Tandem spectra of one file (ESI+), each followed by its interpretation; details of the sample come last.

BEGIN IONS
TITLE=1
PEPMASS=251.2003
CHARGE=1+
209.133 38
197.133 47
195.117 47
191.179 100 C14H23+
155.085 37
121.101 43
109.101 41 C8H13+
107.086 36 C8H11+
95.086 61 C7H11+
81.070 50 C6H9+
END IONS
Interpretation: Ion C16H27O2+, likely [M+H]+ of C16H26O2; structure open. tR 7.3 min.
Possible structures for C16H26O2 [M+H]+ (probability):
  Sclareolide, CC1(C)CCCC2(C)C1CCC1(C)OC(=O)CC12 12%
  CC1CCC2C(C)(C)CCCC23OC(=O)CC13C 7%
  CC1CCC2C(C)(C)CCCC23CC(=O)OC13C 5%
  CC1CC2C(C)(C)CCCC2(C)C2CC(=O)OC12 4%
  other 72%

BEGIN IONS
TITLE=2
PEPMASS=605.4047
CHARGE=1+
121.101 38
109.102 44 C8H13+
107.086 44 C8H11+
99.081 60 C6H11O+
95.086 56 C7H11+
93.070 31 C7H9+
81.070 92 C6H9+
74.097 100
73.029 33 C3H5O2+
69.070 32 C5H9+
END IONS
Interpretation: Ion C35H57O8+, likely [M+H]+ of C35H56O8; structure open. tR 7.4 min.

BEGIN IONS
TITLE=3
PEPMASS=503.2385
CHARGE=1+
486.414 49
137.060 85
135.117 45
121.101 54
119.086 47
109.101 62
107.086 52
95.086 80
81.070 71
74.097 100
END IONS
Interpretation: Small ions: 119.086 C9H11+, 109.101 C8H13+, 107.086 C8H11+, 95.086 C7H11+, 81.070 C6H9+. tR 7.5 min.

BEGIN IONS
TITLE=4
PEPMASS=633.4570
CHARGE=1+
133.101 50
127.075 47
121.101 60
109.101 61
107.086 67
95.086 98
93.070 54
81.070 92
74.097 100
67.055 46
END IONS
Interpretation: Small ions: 127.075 C7H11O2+, 109.101 C8H13+, 107.086 C8H11+, 95.086 C7H11+, 93.070 C7H9+, 81.070 C6H9+. tR 7.4 min.

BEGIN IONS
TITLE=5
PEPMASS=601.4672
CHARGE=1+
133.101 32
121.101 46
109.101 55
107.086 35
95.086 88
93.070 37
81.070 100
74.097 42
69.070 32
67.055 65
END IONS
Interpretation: Small ions: 109.101 C8H13+, 107.086 C8H11+, 95.086 C7H11+, 93.070 C7H9+, 81.070 C6H9+. tR 7.4 min.

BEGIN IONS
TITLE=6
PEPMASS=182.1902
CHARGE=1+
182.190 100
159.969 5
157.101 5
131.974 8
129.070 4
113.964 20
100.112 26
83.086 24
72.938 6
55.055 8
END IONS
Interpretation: Composition C12H24N+; not identified further. This scan alone may not settle the call. tR 7.3 min.

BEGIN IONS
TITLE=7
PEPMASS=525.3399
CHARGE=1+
525.340 100 precursor
337.234 17
211.094 15 C9H16NaO4+
121.101 14
119.086 13 C9H11+
109.101 13 C8H13+
107.086 16 C8H11+
95.086 20 C7H11+
81.070 18 C6H9+
74.097 50
END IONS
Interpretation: Ion C27H50NaO8+, likely [M+Na]+ of C27H50O8; structure open. This ion alone may not settle the call. tR 7.5 min.

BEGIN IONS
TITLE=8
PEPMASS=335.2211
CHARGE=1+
299.200 29 C20H27O2+
123.117 39
121.101 40
109.101 76 C8H13+
107.086 38 C8H11+
95.086 100 C7H11+
93.070 33 C7H9+
81.070 76 C6H9+
69.070 31 C5H9+
67.055 31 C5H7+
END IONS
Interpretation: Ion C20H31O4+, likely [M+H]+ of C20H30O4; structure open. This scan alone may not settle the call. tR 7.3 min.
Possible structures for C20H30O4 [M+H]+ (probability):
  C=CC1(C)CC(O)C2(CCC3C(C)(C(=O)O)CCCC3(C)C2=O)C1 12%
  CC1(C(=O)O)CCCC2(C)C3CCC4CC3(CCC12)CC4C(=O)O 5%
  CC(C)C1=CC23CCC4C(C)(C(=O)O)CCCC4(C)C2CC1OO3 4%
  CC1C(=O)C23CCC4C(C)(C(=O)O)CCCC4(C)C2(O)CCC1C3 3%
  Agathic acid, C=C1CCC2C(C)(C(=O)O)CCCC2(C)C1CCC(C)=CC(=O)O 3%
  other 73%

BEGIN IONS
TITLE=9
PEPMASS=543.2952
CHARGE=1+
527.337 32
497.290 64 C30H41O6+
382.249 35
133.065 35 C9H9O+
107.086 38 C8H11+
95.086 44 C7H11+
89.060 100
74.097 73
71.086 39 C5H11+
57.071 35 C4H9+
END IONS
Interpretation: Best ion formula, uncertain: C31H43O8+. tR 7.5 min.

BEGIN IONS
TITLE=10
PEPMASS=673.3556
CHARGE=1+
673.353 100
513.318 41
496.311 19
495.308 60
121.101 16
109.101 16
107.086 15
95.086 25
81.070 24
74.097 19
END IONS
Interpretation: Small ions: 109.101 C8H13+, 107.086 C8H11+, 95.086 C7H11+, 81.070 C6H9+, 74.097 C4H12N+. tR 7.2 min.

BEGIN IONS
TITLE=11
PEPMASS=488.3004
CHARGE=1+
135.080 7 C9H11O+
121.101 4
119.086 28 C9H11+
107.086 5 C8H11+
95.086 5 C7H11+
93.070 4
81.070 5 C6H9+
75.100 5
74.097 100
57.071 10 C4H9+
END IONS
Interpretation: Composition C28H42NO6+; not identified further. This scan alone may not settle the call. tR 7.4 min.

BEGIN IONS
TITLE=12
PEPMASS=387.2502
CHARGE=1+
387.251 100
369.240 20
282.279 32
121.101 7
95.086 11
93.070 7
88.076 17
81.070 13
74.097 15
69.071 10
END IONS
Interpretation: Neutral losses: H2O to 369.240. Small ions: 95.086 C7H11+, 93.070 C7H9+, 88.076 C4H10NO+. tR 7.4 min.

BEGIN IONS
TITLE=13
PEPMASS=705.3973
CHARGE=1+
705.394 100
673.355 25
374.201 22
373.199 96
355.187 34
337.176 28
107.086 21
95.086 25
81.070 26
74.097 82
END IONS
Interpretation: Small ions: 107.086 C8H11+, 95.086 C7H11+, 81.070 C6H9+. tR 7.4 min.

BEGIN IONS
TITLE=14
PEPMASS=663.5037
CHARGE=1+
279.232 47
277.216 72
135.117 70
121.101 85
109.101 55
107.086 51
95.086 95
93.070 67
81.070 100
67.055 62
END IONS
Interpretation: Small ions: 109.101 C8H13+, 107.086 C8H11+, 95.086 C7H11+, 93.070 C7H9+, 81.070 C6H9+. tR 7.3 min.

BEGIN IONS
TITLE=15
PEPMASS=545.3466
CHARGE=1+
545.346 34 precursor
530.441 19
527.339 13 C32H47O6+
109.102 15 C8H13+
107.086 16 C8H11+
95.086 22 C7H11+
89.060 19
81.070 19 C6H9+
74.097 100
57.071 16 C4H9+
END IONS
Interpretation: Best ion formula, uncertain: C32H49O7+. tR 7.5 min.

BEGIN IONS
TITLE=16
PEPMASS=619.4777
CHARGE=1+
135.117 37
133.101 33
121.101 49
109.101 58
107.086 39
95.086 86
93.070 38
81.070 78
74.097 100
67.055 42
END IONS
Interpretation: Small ions: 109.101 C8H13+, 107.086 C8H11+, 95.086 C7H11+, 93.070 C7H9+. tR 7.5 min.

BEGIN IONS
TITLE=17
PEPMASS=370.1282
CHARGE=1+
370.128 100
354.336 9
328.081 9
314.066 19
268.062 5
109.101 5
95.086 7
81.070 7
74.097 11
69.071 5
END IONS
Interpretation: Neutral losses: C3H6 to 328.081, C4H8 to 314.066. Small ions: 109.101 C8H13+, 95.086 C7H11+. tR 7.3 min.

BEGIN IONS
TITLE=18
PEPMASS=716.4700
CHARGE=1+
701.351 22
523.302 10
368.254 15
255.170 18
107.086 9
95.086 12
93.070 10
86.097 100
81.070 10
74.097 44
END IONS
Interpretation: Small ions: 107.086 C8H11+, 95.086 C7H11+, 93.070 C7H9+, 86.097 C5H12N+. tR 7.3 min.

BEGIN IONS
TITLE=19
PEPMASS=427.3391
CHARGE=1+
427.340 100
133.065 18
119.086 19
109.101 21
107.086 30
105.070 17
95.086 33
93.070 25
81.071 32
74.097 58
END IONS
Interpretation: Small ions: 119.086 C9H11+, 109.101 C8H13+, 107.086 C8H11+, 105.070 C8H9+, 95.086 C7H11+, 93.070 C7H9+. tR 7.2 min.

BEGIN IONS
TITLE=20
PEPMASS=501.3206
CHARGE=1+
137.060 24 C8H9O2+
135.117 25
133.101 29
121.101 28
109.101 25 C8H13+
107.086 40 C8H11+
95.086 38 C7H11+
93.070 32 C7H9+
81.070 30 C6H9+
74.097 100
END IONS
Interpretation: Composition C30H45O6+; not identified further. tR 7.3 min.

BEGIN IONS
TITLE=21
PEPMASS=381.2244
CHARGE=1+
381.224 100 precursor
308.092 7
121.101 6
119.086 5 C9H11+
109.101 7 C8H13+
107.086 6 C8H11+
95.086 8 C7H11+
81.070 7 C6H9+
74.097 19
67.055 5 C5H7+
END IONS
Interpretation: Ion C19H34NaO6+, likely [M+Na]+ of C19H34O6; structure open. This ion alone may not settle the call. tR 7.3 min.

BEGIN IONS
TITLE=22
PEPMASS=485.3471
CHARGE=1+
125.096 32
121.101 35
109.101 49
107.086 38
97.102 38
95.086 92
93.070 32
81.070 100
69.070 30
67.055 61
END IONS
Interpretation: Small ions: 125.096 C8H13O+, 109.101 C8H13+, 107.086 C8H11+, 97.102 C7H13+, 95.086 C7H11+, 93.070 C7H9+, 81.070 C6H9+. tR 7.5 min.

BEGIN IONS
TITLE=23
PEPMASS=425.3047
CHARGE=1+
135.116 17
121.101 22
109.101 28 C8H13+
107.086 65 C8H11+
95.086 35 C7H11+
93.070 21 C7H9+
81.070 30 C6H9+
74.097 100
69.071 20 C5H9+
57.070 19 C4H9+
END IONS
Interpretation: Best ion formula, uncertain: C28H41O3+. tR 7.3 min.

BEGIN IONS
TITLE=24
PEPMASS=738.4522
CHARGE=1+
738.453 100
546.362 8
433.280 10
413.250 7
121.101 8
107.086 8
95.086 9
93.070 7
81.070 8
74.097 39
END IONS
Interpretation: Small ions: 107.086 C8H11+, 95.086 C7H11+, 93.070 C7H9+, 81.070 C6H9+. tR 7.3 min.

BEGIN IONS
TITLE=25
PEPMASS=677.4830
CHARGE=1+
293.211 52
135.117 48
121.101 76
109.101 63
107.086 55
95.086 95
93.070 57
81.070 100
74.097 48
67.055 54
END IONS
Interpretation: Small ions: 109.101 C8H13+, 107.086 C8H11+, 95.086 C7H11+, 93.070 C7H9+, 81.070 C6H9+, 74.097 C4H12N+. tR 7.3 min.

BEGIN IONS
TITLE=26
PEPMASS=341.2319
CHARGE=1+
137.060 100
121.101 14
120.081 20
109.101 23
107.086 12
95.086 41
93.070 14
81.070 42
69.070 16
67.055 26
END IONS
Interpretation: Small ions: 120.081 C8H10N+, 109.101 C8H13+, 107.086 C8H11+, 95.086 C7H11+, 93.070 C7H9+, 81.070 C6H9+, 69.070 C5H9+. tR 7.3 min.

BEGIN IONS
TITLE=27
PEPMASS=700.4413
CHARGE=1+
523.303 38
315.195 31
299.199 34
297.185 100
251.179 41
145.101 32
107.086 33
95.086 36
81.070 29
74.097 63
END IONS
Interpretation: Small ions: 107.086 C8H11+, 95.086 C7H11+, 81.070 C6H9+. tR 7.4 min.

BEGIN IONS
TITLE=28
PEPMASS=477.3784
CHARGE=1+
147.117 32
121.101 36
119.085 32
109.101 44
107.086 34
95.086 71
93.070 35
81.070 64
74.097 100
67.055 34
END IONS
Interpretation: Small ions: 119.085 C9H11+, 109.101 C8H13+, 107.086 C8H11+, 95.086 C7H11+, 93.070 C7H9+, 81.070 C6H9+, 74.097 C4H12N+. tR 7.4 min.

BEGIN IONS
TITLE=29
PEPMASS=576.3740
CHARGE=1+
236.113 35 C9H18NO6+
171.137 25 C10H19O2+
153.127 38 C10H17O+
109.102 24 C8H13+
107.086 23 C8H11+
95.086 30 C7H11+
83.086 27 C6H11+
81.071 23 C6H9+
74.097 100
69.071 45 C5H9+
END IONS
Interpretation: Best ion formula, uncertain: C29H54NO10+. This spectrum alone may not be enough to confirm it. tR 7.5 min.

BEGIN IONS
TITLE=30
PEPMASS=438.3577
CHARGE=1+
121.101 9
119.086 9 C9H11+
109.101 10 C8H13+
107.086 9 C8H11+
95.086 12 C7H11+
93.070 8 C7H9+
81.070 13 C6H9+
74.097 100 C4H12N+
69.071 10 C5H9+
57.071 13 C4H9+
END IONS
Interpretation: Best ion formula, uncertain: C26H48NO4+. tR 7.4 min.

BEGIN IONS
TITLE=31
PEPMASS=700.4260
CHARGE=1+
541.312 56
523.303 57
373.198 43
127.075 100 C7H11O2+
107.086 50 C8H11+
95.086 46 C7H11+
93.070 36 C7H9+
83.050 45 C5H7O+
81.070 38 C6H9+
74.097 59
END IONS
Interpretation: Best ion formula, uncertain: C36H62NO12+. tR 7.3 min.

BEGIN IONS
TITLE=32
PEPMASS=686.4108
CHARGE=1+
133.101 37
127.075 100 C7H11O2+
121.101 46
109.101 39 C8H13+
107.086 55 C8H11+
95.086 61 C7H11+
93.070 55 C7H9+
83.050 43 C5H7O+
81.070 54 C6H9+
74.097 56 C4H12N+
END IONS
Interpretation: Best ion formula, uncertain: C35H60NO12+. tR 7.3 min.

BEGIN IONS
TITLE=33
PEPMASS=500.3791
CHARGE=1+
121.101 40
119.086 39 C9H11+
107.086 48 C8H11+
95.086 65 C7H11+
93.070 45 C7H9+
89.060 100 C4H9O2+
81.070 57 C6H9+
74.097 81
71.086 44 C5H11+
57.071 41 C4H9+
END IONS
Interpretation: Composition C24H54NO9+; not identified further. This scan alone may not settle the call. tR 7.5 min.

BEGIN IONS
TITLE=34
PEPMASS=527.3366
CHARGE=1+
201.164 90 C15H21+
135.117 62
121.101 77
119.086 59 C9H11+
109.101 62 C8H13+
107.086 76 C8H11+
95.086 100 C7H11+
93.070 53 C7H9+
81.070 76 C6H9+
74.097 77
END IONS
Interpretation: Best ion formula, uncertain: C32H47O6+. tR 7.4 min.

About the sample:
Source given for the study: environmental samples
Mass spectrometer: Q Exactive HF
Preparation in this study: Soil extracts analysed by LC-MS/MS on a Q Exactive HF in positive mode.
Method: positive mode LC-MS/MS, Q Exactive HF
Material: forest soil
Setting: forest
Dataset: Tuebingen Forest Soil Meta-Metabolome
